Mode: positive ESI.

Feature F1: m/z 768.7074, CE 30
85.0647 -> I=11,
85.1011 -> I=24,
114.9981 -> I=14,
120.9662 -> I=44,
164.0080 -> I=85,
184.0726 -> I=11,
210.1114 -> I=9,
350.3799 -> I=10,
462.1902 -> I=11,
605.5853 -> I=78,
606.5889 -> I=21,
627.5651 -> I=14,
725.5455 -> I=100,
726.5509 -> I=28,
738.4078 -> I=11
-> Tentative composition C47H94NO6+. Some main peaks are unassigned, so the spectrum may be mixed. The spectrum may be mixed. Retention 1042 s.

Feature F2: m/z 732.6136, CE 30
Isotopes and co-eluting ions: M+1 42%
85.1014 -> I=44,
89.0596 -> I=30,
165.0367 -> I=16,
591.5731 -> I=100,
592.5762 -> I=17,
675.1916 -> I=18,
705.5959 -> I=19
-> Small ions: 89.0596 C4H9O2+, 85.1014 C6H13+. Possible markers: 89.0596 (polyethylene glycol unit). Tentative formulas, best first: C45H82NO6+ (score 0.80, explains 68%). If right, neutral C45H78O6, [M+NH4]+. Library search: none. Retention 1042 s.

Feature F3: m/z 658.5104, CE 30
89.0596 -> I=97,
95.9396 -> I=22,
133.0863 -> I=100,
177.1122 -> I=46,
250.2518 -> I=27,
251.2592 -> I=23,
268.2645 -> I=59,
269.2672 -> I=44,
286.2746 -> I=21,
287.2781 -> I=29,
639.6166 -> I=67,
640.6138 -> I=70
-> Tentative composition C33H72NO11+. This scan alone may not settle the call. The spectrum may be mixed. Retention 1043 s.

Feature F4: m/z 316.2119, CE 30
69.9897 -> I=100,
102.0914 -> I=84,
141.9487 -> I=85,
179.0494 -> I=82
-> Tentative composition C16H30NO5+. This scan alone may not settle the call. Some main peaks are unassigned, so the spectrum may be mixed. The spectrum may be mixed. Retention 1043 s.

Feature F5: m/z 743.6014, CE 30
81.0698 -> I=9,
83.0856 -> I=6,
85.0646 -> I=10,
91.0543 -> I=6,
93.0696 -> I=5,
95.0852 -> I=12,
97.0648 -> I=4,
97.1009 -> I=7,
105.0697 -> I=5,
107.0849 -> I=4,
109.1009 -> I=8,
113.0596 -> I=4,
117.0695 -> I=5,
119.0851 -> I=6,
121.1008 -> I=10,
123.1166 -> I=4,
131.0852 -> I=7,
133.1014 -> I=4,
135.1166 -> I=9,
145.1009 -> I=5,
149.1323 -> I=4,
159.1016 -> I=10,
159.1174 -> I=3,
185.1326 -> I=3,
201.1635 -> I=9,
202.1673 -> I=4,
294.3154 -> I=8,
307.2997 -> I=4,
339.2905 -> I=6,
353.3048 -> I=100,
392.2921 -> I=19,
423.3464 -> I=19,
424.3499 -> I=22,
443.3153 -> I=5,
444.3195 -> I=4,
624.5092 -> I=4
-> Tentative composition C46H80NO6+. The spectrum may be mixed. Retention 1043 s.

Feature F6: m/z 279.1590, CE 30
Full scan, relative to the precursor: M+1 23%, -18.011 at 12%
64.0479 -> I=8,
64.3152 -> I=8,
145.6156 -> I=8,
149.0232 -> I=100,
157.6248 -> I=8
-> Composition C16H23O4+; not identified further. Class: Benzene and substituted derivatives. This scan alone may not settle the call. (p = 0.98). Retention 1043 s.
Peak formulas, by exact mass: 149.0232 C8H5O3+
Candidates for C16H22O4 [M+H]+, with the chance of each: Diisobutyl phthalate, CC(C)COC(=O)c1ccccc1C(=O)OCC(C)C, p=0.23; Octyl hydrogen phthalate, CCCCCCCCOC(=O)c1ccccc1C(=O)O, p=0.05; Dibutyl phthalate, CCCCOC(=O)c1ccccc1C(=O)OCCCC, p=0.04; none of these, p=0.68

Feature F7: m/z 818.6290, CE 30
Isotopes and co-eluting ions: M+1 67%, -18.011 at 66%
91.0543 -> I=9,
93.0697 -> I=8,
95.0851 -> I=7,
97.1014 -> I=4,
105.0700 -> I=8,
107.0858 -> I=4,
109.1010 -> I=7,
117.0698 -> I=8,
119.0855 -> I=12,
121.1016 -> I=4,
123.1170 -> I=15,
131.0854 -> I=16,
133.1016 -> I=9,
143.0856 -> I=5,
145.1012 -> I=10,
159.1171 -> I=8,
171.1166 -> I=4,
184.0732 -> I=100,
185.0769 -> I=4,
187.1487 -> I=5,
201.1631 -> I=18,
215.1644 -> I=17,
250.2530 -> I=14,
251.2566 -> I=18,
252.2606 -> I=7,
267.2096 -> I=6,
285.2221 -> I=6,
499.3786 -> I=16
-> Small ions: 145.1012 C11H13+, 131.0854 C10H11+, 119.0855 C9H11+, 117.0698 C9H9+, 109.1010 C8H13+, 105.0700 C8H9+, 95.0851 C7H11+, 93.0697 C7H9+, 91.0543 C7H7+. No formula scored well. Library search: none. Retention 1043 s.

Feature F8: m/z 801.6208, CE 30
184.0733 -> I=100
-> Tentative composition C45H87NO8P+. The spectrum may be mixed. Retention 1043 s.

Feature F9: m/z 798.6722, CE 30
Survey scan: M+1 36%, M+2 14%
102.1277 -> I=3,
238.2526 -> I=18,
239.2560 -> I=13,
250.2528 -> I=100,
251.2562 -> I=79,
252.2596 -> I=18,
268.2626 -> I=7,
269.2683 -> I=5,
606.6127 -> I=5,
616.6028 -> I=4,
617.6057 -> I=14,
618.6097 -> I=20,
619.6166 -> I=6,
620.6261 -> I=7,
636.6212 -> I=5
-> A weak lead: HexCer 41:2;O2, C47H89NO8, [M+H]+. What was isolated is the M+2 isotope of that ion. (p = 0.62). Retention 1044 s.

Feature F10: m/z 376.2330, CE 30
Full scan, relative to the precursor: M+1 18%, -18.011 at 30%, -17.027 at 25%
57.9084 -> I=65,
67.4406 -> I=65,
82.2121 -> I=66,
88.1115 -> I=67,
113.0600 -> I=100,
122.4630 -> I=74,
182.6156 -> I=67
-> Tentative composition C18H34NO7+. Some main peaks are unassigned, so the spectrum may be mixed. Retention 1044 s.

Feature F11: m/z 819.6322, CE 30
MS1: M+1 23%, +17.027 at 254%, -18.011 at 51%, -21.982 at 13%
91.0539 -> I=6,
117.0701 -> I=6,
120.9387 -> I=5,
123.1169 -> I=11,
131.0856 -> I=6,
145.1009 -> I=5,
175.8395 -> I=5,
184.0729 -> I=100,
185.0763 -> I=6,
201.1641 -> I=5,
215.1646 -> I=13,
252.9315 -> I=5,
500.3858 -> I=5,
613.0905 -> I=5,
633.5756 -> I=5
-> Small ions: 131.0856 C10H11+, 123.1169 C9H15+, 91.0539 C7H7+. No formula scored well. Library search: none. Retention 1044 s.

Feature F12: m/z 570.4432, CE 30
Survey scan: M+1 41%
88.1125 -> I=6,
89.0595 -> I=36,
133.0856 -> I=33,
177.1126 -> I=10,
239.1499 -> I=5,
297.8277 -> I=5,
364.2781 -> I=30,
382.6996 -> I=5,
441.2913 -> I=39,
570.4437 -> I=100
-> Small ions: 133.0856 C6H13O3+, 89.0595 C4H9O2+. Possible markers: 133.0856 (polyethylene glycol unit), 89.0595 (polyethylene glycol unit). No formula scored well. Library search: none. Retention 1044 s.

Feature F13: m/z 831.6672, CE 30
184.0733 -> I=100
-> [M+H]+ of PC 39:1, C47H92NO8P. What was isolated is the M+1 isotope of that ion. (p = 0.92) The spectrum may be mixed. Retention 1044 s.

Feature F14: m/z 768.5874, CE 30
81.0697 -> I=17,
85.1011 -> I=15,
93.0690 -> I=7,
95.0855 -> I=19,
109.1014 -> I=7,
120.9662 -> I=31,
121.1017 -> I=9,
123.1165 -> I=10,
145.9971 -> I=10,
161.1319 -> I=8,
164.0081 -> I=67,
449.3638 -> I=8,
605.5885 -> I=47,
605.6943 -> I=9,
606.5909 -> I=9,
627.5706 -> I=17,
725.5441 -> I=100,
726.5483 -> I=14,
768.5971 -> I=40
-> C42H84NNaO7P+; most likely C42H84NO7P as [M+Na]+. No structure assigned. Class: Glycerophospholipids. (p = 0.86) The spectrum may be mixed. Retention 1044 s.
Peak formulas, by exact mass: 81.0697 C6H9+; 85.1011 C6H13+; 93.0690 C7H9+; 95.0855 C7H11+; 109.1014 C8H13+; 121.1017 C9H13+; 123.1165 C9H15+; 145.9971 C2H6NNaO3P+; 161.1319 C12H17+; 164.0081 C2H8NNaO4P+; 725.5441 C40H79NaO7P+

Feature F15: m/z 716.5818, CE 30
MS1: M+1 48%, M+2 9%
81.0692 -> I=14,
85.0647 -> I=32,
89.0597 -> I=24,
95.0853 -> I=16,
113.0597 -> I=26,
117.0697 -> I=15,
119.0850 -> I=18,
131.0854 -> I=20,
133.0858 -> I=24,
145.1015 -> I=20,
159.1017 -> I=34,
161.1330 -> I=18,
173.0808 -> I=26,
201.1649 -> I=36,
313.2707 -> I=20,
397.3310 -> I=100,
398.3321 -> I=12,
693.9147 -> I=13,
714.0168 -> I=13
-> C44H78NO6+; most likely C44H74O6 as [M+NH4]+. No structure assigned. (p = 0.87). Retention 1045 s.
Peak formulas, by exact mass: 81.0692 C6H9+; 85.0647 C5H9O+; 95.0853 C7H11+; 113.0597 C6H9O2+; 117.0697 C9H9+; 119.0850 C9H11+; 131.0854 C10H11+; 145.1015 C11H13+; 159.1017 C8H15O3+; 161.1330 C12H17+; 173.0808 C8H13O4+; 397.3310 C24H45O4+

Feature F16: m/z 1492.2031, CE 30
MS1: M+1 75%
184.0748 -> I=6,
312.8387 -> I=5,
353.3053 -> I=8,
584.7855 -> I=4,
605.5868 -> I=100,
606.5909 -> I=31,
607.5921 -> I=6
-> Tentative composition C84H169N2O14P2+. Another ion of the same compound would help confirm this. Some main peaks are unassigned, so the spectrum may be mixed. Retention 1045 s.

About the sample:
Species: Caenorhabditis elegans
Acquired on: Thermo Orbitrap ID-X Tribrid
Sample metadata: genotype: wild type; medium: NGM plates with OP50, 51 mM NaCl; time: day 1 adult; material: whole worms (day 1 adults); method: positive mode lipidomics, C18; chromatography: Reversed phase; Thermo Accucore Vanquish C18+ UHPLC (100 x 2.1mm, 1.5um)
Data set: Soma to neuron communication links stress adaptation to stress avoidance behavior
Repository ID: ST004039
